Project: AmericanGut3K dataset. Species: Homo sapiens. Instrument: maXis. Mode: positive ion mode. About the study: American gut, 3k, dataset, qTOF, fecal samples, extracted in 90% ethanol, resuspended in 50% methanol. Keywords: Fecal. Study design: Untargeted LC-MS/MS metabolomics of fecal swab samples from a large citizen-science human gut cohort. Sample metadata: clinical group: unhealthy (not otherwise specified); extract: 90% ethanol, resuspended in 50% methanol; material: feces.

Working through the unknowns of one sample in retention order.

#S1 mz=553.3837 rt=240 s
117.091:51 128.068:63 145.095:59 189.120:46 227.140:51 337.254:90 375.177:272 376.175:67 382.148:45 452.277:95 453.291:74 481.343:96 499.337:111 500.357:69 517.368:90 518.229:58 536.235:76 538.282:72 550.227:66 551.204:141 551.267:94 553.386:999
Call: Small ions: 117.091 C6H13O2+.

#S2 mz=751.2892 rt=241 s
238.103:55[C16H13FN+] 249.097:54[C10H17O7+] 250.102:432[C17H13FN+] 251.104:61 276.116:99 277.123:51[C16H18FO3+] 292.148:180 293.152:87 320.141:42 362.154:77 362.191:49[C24H25FNO+] 380.162:53 380.196:35 381.171:50[C20H26FO6+] 398.177:42 422.208:86 424.158:42 440.225:999 441.225:293 466.198:99 467.202:38 751.287:658[precursor]
Call: Likely formula C39H43FN2O12 ([M+H]+, ion C39H44FN2O12+). Likely class: Pyrroles. (p = 0.87).
Candidates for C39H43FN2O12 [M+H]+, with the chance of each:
  CC(C)c1c(C(=O)Nc2ccc(OC3OC(C(=O)O)C(O)C(O)C3O)cc2)c(-c2ccccc2)c(-c2ccc(F)cc2)n1CCC(O)CC(O)CC(=O)O (in silico) (6%)
  CC(C)c1c(C(=O)Nc2ccccc2OC2OC(C(=O)O)C(O)C(O)C2O)c(-c2ccccc2)c(-c2ccc(F)cc2)n1CCC(O)CC(O)CC(=O)O (in silico) (6%)
  something else (88%)

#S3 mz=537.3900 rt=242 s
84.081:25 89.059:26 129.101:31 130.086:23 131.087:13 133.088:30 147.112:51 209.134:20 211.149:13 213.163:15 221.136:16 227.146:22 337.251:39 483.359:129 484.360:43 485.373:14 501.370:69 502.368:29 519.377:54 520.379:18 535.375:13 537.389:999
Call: Tentatively Lys-CA, CC(CCC(=O)NC(CCCCN)C(=O)O)C1CCC2C3C(O)CC4CC(O)CCC4(C)C3CC(O)C12C (C30H52N2O6, [M+H]+).
